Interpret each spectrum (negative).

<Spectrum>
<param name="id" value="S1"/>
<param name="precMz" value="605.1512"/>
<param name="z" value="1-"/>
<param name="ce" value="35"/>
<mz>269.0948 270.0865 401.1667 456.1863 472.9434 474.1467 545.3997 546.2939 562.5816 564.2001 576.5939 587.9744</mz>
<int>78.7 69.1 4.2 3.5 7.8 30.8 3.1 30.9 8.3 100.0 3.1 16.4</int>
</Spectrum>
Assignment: Ion formula probably C28H29O15-. This scan alone may not settle the call. Much of the strong signal is not assigned to this ion. Eluted at 93.8 min.

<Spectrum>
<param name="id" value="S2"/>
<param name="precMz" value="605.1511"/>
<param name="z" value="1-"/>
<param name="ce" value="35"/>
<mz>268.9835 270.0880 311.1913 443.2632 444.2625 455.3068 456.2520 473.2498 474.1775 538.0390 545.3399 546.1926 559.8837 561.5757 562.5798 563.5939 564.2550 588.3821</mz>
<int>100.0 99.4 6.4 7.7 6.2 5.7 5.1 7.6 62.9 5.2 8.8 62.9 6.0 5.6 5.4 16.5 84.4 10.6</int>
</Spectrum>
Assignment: Ion formula probably C28H29O15-. This scan alone may not settle the call. Much of the strong signal is not assigned to this ion. Eluted at 93.8 min.

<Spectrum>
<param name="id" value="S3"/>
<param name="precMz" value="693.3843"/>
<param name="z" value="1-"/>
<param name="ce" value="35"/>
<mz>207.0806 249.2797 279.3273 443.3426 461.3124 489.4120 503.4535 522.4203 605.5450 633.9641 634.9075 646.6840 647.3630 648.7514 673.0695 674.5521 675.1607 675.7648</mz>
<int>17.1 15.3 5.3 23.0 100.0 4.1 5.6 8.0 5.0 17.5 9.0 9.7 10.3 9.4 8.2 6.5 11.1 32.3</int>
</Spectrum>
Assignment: Ion formula probably C37H57O12-. Eluted at 93.8 min.
Peak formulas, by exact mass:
  461.3124 = C24H45O8-
  207.0806 = C15H11O-

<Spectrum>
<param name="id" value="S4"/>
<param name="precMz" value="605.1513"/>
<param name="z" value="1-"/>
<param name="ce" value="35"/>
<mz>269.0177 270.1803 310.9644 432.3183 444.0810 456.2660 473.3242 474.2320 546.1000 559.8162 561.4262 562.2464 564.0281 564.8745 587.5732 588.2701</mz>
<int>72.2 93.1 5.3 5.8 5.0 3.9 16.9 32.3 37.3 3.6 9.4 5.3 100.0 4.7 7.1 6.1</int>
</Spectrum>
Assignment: Ion formula probably C28H29O15-. This scan alone may not settle the call. Much of the strong signal is not assigned to this ion. Eluted at 93.9 min.

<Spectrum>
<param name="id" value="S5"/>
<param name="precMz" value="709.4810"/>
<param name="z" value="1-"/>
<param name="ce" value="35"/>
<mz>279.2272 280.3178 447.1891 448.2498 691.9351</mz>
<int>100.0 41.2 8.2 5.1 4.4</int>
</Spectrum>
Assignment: Ion formula probably C40H70O8P-. Eluted at 94.0 min.

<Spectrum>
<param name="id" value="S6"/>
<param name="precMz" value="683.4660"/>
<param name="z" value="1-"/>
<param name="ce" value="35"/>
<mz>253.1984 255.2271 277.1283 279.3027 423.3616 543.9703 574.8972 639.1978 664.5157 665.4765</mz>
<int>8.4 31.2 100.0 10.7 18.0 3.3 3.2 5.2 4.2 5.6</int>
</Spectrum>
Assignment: Ion formula probably C38H68O8P-. Eluted at 94.0 min.

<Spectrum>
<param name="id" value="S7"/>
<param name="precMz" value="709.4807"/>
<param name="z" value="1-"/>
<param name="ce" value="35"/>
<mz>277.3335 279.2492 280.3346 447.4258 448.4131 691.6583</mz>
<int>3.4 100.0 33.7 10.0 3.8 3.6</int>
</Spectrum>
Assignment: Ion formula probably C40H70O8P-. This scan alone may not settle the call. Much of the strong signal is not assigned to this ion. Eluted at 94.1 min.

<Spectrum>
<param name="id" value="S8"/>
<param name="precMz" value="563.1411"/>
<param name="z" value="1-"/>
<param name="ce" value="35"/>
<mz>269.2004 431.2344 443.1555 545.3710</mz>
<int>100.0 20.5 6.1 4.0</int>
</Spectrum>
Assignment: Composition C26H27O14-; not identified further. This scan alone may not settle the call. Much of the strong signal is not assigned to this ion. Eluted at 94.2 min.

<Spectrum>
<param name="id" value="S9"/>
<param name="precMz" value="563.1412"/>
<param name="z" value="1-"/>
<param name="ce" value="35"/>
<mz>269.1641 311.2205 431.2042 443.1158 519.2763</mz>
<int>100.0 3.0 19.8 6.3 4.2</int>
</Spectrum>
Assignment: Ion formula probably C26H27O14-. This scan alone may not settle the call. Much of the strong signal is not assigned to this ion. Eluted at 94.2 min.

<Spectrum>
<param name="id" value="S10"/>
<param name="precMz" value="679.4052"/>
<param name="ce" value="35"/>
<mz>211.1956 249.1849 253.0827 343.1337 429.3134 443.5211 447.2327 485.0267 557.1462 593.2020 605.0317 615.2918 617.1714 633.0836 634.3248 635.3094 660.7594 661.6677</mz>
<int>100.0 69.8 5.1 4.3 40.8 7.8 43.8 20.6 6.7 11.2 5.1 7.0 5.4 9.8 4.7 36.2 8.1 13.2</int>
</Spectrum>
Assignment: Ion formula probably C37H59O11-. Much of the strong signal is not assigned to this ion. Eluted at 94.3 min.

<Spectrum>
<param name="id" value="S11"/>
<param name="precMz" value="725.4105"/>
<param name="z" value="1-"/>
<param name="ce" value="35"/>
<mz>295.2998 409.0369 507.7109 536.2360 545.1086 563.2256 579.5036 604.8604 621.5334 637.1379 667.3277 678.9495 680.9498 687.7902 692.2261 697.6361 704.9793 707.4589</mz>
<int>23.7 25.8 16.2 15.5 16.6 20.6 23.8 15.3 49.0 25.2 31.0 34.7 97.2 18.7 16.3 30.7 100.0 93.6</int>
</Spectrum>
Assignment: Ion formula probably C38H61O13-. Much of the strong signal is not assigned to this ion. Eluted at 94.4 min.

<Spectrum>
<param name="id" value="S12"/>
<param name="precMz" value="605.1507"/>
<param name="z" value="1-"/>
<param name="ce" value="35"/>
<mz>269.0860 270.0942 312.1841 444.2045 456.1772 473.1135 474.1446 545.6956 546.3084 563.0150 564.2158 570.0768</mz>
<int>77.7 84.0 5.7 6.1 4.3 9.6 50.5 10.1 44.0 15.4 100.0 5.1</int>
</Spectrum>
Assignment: Ion formula probably C28H29O15-. This scan alone may not settle the call. Much of the strong signal is not assigned to this ion. Eluted at 94.4 min.

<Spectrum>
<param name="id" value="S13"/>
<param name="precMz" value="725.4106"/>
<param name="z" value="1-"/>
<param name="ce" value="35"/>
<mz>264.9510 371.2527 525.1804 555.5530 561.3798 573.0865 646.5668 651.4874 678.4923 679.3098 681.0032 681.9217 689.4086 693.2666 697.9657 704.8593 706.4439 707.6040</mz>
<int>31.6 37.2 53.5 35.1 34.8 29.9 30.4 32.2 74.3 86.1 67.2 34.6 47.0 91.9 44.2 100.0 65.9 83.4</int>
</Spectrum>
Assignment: Ion formula probably C38H61O13-. Much of the strong signal is not assigned to this ion. Eluted at 94.4 min.

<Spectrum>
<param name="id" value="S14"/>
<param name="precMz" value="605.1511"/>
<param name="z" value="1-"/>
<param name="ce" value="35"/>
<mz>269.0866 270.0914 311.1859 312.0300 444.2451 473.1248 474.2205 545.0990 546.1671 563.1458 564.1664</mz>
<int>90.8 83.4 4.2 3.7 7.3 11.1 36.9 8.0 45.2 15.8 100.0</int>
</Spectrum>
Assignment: Ion formula probably C28H29O15-. This scan alone may not settle the call. Eluted at 94.5 min.

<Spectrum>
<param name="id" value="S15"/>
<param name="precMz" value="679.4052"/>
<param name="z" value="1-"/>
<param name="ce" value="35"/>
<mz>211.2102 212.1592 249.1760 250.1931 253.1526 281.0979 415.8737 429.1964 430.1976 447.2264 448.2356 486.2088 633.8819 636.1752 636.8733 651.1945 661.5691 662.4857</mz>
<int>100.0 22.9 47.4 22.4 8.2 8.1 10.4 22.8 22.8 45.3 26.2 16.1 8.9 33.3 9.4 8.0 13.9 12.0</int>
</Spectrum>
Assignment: Ion formula probably C37H59O11-. This ion alone may not settle the call. Much of the strong signal is not assigned to this ion. Eluted at 94.5 min.

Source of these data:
Listed for the study as a whole: Petroselinum crispum, blank sample
Instrument: LTQ-FT (Thermo Fisher Scientific)
Run details: tissue: shoot; treatment: greenhouse grown, 15N labeled; organism: Petroselinum crispum; cultivar: Paramount
Data set: LC-MS analysis of parsley
